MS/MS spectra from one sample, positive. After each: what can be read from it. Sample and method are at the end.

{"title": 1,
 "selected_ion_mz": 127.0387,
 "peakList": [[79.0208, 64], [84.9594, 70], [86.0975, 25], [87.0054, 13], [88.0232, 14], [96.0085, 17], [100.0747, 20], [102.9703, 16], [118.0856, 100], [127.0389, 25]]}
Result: Low-mass fragments fit 96.0085 C4H2NO2+. It comes off at 43 s.

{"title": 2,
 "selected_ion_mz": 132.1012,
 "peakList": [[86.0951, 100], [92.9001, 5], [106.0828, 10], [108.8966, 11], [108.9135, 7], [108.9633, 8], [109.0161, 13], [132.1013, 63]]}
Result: Best ion formula, uncertain: C6H14NO2+. A better scan would help confirm this. It comes off at 370 s.

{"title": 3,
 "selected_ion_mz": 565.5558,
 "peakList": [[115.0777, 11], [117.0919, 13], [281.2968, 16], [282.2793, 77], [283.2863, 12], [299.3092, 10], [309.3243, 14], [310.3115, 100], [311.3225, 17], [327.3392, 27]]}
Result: Unknown. It comes off at 543 s.

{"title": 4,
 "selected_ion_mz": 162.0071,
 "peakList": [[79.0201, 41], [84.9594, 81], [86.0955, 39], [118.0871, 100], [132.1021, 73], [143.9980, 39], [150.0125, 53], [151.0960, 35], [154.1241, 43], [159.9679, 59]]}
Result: Not annotated. It comes off at 87 s.

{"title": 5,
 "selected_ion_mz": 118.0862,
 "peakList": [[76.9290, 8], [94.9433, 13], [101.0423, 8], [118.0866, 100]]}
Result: Ion formula C5H12NO2+; adduct and structure open. It comes off at 588 s.

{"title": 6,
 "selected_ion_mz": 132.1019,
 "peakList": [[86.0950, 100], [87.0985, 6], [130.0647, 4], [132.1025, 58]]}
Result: Best ion formula, uncertain: C6H14NO2+. A better scan would help confirm this. It comes off at 512 s.

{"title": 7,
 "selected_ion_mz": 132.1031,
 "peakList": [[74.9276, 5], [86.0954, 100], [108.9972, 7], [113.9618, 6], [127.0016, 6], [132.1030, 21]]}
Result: Not annotated. It comes off at 146 s.

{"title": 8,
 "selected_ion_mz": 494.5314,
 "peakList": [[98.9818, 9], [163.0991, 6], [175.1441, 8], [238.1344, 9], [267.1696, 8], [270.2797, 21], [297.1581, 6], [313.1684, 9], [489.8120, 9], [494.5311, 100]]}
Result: No annotation. It comes off at 572 s.

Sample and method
Instrument: maXis
Study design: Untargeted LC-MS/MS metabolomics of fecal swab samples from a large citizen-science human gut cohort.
Sample: run type: blank
Study: AmericanGut3K dataset
Accession: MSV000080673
